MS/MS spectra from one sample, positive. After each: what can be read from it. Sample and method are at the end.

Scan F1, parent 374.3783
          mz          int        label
     91.0543           75      C7H7+
    282.3152           28 C19H40N+ loss of C7H8
    374.3783          100 C26H48N+ precursor
Interpretation: Composition C26H48N+; not identified further. Likely class: Benzene and substituted derivatives. Elutes at 11.6 min.
Chance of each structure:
benzyl-heptadecyl-dimethylazanium, CCCCCCCCCCCCCCCCC[N+](C)(C)Cc1ccccc1 as [M]+ (30%)
N-benzyl-N-methyloctadecan-1-amine, CCCCCCCCCCCCCCCCCCN(C)Cc1ccccc1 as [M+H]+ (3%)
none of these (67%)

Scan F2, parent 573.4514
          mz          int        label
     79.0544           49      C6H7+
     81.0700          100      C6H9+
     83.0857           27     C6H11+
     91.0541           52      C7H7+
     93.0698           80      C7H9+
     95.0855           99     C7H11+
     97.1014           26     C7H13+
    105.0699           64      C8H9+
    107.0855           62     C8H11+
    109.1011           65     C8H13+
    119.0855           67     C9H11+
    121.1012           51     C9H13+
    131.0858           27    C10H11+
    133.1013           60    C10H13+
    147.1167           30    C11H15+
    159.1168           24    C12H15+
    275.2002           90  C18H27O2+
    447.3456           24 C28H47O4+ loss of C8H14O
Interpretation: Composition C36H61O5+; not identified further. This scan alone may not settle the call. Elutes at 14.6 min.

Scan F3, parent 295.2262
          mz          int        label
     79.0544           32      C6H7+
     81.0336           31     C5H5O+
     81.0700           46      C6H9+
     91.0542           21      C7H7+
     93.0699           48      C7H9+
     95.0491           34     C6H7O+
     95.0855           32     C7H11+
    105.0698           23 C8H9+ loss of C10H22O3
    107.0855           31 C8H11+ loss of C10H20O3
    109.1012           26 C8H13+ loss of C10H18O3
    121.1011           19 C9H13+ loss of C9H18O3
    133.1010           18 C10H13+ loss of C8H18O3
    135.1168           16 C10H15+ loss of C8H16O3
    147.1168           19 C11H15+ loss of C7H16O3
    151.1118           46 C10H15O+ loss of C8H16O2
    165.1274           16 C11H17O+ loss of C7H14O2
    277.2158          100 C18H29O2+ loss of H2O
    295.2256           49 C18H31O3+ precursor
Interpretation: Tentatively the lipid FA 18:3;O (C18H30O3, [M+H]+). Elutes at 14.0 min.

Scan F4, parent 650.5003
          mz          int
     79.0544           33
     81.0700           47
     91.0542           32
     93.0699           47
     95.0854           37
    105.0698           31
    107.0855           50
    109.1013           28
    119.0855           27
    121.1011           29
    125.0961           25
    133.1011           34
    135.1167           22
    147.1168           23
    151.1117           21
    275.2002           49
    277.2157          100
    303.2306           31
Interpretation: Low-mass fragments fit 151.1117 C10H15O+, 147.1168 C11H15+, 135.1167 C10H15+, 133.1011 C10H13+, 125.0961 C8H13O+, 121.1011 C9H13+, 119.0855 C9H11+, 109.1013 C8H13+, 107.0855 C8H11+, 105.0698 C8H9+, 95.0854 C7H11+, 93.0699 C7H9+, 91.0542 C7H7+, 81.0700 C6H9+, 79.0544 C6H7+. Formula candidates: C38H68NO7+ (100% of fragment height). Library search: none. Elutes at 14.2 min.

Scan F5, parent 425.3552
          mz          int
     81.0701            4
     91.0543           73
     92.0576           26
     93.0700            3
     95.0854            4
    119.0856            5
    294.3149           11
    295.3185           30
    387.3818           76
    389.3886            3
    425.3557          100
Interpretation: Low-mass fragments fit 119.0856 C9H11+, 95.0854 C7H11+, 91.0543 C7H7+, 81.0701 C6H9+. No confident formula. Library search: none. Elutes at 11.5 min.

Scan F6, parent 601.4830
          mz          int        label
     79.0545           36      C6H7+
     81.0700           54      C6H9+
     91.0542           41      C7H7+
     93.0699           46      C7H9+
     95.0854           46     C7H11+
    105.0698           39      C8H9+
    107.0854           48     C8H11+
    109.1012           53     C8H13+
    119.0856           51     C9H11+
    121.1011           34     C9H13+
    131.0855           31    C10H11+
    133.1014           48    C10H13+
    147.1167           35    C11H15+
    159.1169           28    C12H15+
    173.1180           56   C9H17O3+
    275.1996          100  C18H27O2+
    303.2305           60  C20H31O2+
    447.3462           26 C28H47O4+ loss of C10H18O
Interpretation: Tentative composition C38H65O5+. Elutes at 15.2 min.

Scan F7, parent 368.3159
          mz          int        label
     81.0700           12      C6H9+
     83.0858           10     C6H11+
     91.0542            3      C7H7+
     93.0699            3      C7H9+
     95.0856           14     C7H11+
     97.1014            4     C7H13+
    109.1015           12     C8H13+
    119.0857            2     C9H11+
    142.1587            3    C9H20N+
    147.1171            4    C11H15+
    154.1228            5   C9H16NO+
    245.2257            4
    263.2368           10 C18H31O+ loss of C4H11NO2
    280.2638            9 C18H34NO+ loss of C4H8O2
    322.2735            4 C20H36NO2+ loss of C2H6O
    326.3053           20 C20H40NO2+ loss of C2H2O
    327.0784           14
    368.3170          100 C22H42NO3+ precursor
Interpretation: Tentative composition C22H42NO3+. Elutes at 14.5 min.

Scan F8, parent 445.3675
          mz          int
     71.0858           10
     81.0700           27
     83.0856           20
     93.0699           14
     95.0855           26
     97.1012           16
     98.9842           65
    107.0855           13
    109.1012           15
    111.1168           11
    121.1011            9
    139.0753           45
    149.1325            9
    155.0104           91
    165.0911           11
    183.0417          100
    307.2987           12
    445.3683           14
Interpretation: Tentative composition C29H49O3+. This ion alone may not settle the call. Some main peaks are unassigned, so the spectrum may be mixed. Elutes at 14.1 min.

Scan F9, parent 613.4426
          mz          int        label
     81.0700            3      C6H9+
     86.9474            2
     95.0854            3     C7H11+
    105.0701            4      C8H9+
    109.1009            4     C8H13+
    121.1011            3     C9H13+
    141.8731            2
    173.1170            3   C9H17O3+
    174.1204            3
    179.9141            2
    195.0994           10 C9H16NaO3+
    315.1926            2 C18H28NaO3+
    333.2039           32 C18H30NaO4+
    362.8236            2
    364.0981            3
    542.9236            2
    613.4442          100 C36H62NaO6+ precursor
Interpretation: Tentative composition C36H62NaO6+. Elutes at 15.4 min.

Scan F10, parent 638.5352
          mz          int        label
     71.0858           29     C5H11+
     79.0544           23      C6H7+
     81.0702           39      C6H9+
     93.0698           24      C7H9+
     95.0857           24     C7H11+
    107.0855           28     C8H11+
    107.9668           64
    109.1012           25     C8H13+
    125.0960           37    C8H13O+
    151.1123           25   C10H15O+
    161.1327           25    C12H17+
    173.1174           23   C9H17O3+
    217.1436           70  C11H21O4+
    232.9282           50
    250.9382           49
    277.2157          100  C18H29O2+
    305.2466           33  C20H33O2+
    323.2593           43  C20H35O3+
Interpretation: Tentative composition C38H72NO6+. Elutes at 15.5 min.

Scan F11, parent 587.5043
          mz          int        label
     79.0544           24      C6H7+
     81.0700          100      C6H9+
     83.0856           14     C6H11+
     91.0542           21      C7H7+
     93.0699           36      C7H9+
     95.0855           91     C7H11+
    105.0700           19      C8H9+
    107.0856           27     C8H11+
    109.1012           40     C8H13+
    119.0856           20     C9H11+
    121.1012           25     C9H13+
    123.1168           18     C9H15+
    131.0855           16    C10H11+
    133.1013           18    C10H13+
    135.1168           17    C10H15+
    147.1169           14    C11H15+
    173.1324           15    C13H17+
    447.3467           16 C28H47O4+ loss of C10H20
Interpretation: Tentative composition C38H67O4+. Elutes at 14.1 min.

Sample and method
Organism: Solanum lycopersicum
Instrument: Q Exactive
Extract: methanol-water (1:1)
Material: Seedling
Time: 48h
Method: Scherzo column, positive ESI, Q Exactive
Dataset: Tomato Endophyte Positive Mode
MassIVE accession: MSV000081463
